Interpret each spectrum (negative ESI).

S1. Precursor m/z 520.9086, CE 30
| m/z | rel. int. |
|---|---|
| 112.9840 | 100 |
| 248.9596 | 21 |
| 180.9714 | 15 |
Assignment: Likely inorganic or metal-containing ion. RT 7.8 min.

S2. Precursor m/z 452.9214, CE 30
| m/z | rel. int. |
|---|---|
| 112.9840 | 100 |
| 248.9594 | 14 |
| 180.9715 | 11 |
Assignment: Likely inorganic or metal-containing ion. RT 7.8 min.

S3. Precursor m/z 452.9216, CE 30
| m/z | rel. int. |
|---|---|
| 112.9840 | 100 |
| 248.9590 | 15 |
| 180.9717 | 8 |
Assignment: Likely inorganic or metal-containing ion. RT 8.0 min.

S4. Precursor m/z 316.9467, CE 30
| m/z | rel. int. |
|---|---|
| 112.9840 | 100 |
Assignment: Probably not a sample metabolite as such: salt cluster ion, C5HO6F6Na2-. RT 7.9 min.

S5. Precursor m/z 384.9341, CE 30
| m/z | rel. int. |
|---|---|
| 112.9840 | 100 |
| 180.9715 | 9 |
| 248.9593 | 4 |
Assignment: Probably not a sample metabolite as such: salt cluster ion, C6O6F9Na2-. RT 7.8 min.

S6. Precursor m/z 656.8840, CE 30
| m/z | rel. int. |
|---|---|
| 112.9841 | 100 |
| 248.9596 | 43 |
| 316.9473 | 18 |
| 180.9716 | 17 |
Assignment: Likely inorganic or metal-containing ion. RT 7.8 min.

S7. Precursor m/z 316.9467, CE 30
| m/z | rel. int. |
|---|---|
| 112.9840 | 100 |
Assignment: Probably not a sample metabolite as such: salt cluster ion, C5HO6F6Na2-. A better scan would help confirm this. RT 7.8 min.

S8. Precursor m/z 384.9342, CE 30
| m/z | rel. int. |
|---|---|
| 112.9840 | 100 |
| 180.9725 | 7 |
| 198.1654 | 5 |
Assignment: Probably not a sample metabolite as such: salt cluster ion, C6O6F9Na2-. RT 8.0 min.

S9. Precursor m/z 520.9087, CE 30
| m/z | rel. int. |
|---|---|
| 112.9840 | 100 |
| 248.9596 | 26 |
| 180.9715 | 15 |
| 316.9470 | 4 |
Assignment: Likely inorganic or metal-containing ion. RT 7.9 min.

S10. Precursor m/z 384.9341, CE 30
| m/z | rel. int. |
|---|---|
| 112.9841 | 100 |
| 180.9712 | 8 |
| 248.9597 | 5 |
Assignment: Probably not a sample metabolite as such: salt cluster ion, C6O6F9Na2-. RT 7.9 min.

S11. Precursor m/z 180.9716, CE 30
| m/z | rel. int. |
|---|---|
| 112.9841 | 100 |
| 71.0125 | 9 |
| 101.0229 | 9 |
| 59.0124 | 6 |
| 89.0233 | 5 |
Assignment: Unassigned. RT 7.9 min.

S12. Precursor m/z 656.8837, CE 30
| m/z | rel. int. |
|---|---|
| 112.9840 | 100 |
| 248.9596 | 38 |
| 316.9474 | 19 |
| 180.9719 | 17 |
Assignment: Likely inorganic or metal-containing ion. RT 7.9 min.

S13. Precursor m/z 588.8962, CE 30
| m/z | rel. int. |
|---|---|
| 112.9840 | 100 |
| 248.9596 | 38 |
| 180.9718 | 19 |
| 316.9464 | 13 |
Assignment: Likely inorganic or metal-containing ion. RT 7.8 min.

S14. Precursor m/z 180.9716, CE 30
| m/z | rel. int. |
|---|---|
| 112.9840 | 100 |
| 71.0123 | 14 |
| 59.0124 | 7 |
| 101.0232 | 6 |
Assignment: No confident match or formula. RT 8.0 min.

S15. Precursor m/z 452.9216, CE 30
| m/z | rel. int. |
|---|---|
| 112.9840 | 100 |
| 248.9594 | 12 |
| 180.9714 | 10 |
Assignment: Likely inorganic or metal-containing ion. RT 7.9 min.

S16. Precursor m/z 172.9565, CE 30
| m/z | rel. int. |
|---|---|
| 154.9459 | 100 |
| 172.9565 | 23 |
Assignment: Likely inorganic or metal-containing ion. A better scan would help confirm this. RT 8.0 min.

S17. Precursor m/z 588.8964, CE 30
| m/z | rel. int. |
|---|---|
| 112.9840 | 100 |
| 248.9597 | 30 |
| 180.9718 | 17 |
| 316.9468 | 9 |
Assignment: Likely inorganic or metal-containing ion. RT 7.9 min.

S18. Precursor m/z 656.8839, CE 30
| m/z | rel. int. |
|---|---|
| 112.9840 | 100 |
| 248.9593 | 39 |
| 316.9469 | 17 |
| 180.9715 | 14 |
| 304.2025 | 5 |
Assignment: Likely inorganic or metal-containing ion. RT 7.9 min.

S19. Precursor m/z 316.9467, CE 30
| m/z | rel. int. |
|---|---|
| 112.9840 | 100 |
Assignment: Likely inorganic or metal-containing ion. RT 8.0 min.

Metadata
Species: Homo sapiens
MS platform: Thermo Q Exactive Plus Orbitrap
This injection: material: jejunum lumen supernatant; method: HILIC, negative mode; time: time point 20; factor: Time point 20
Project: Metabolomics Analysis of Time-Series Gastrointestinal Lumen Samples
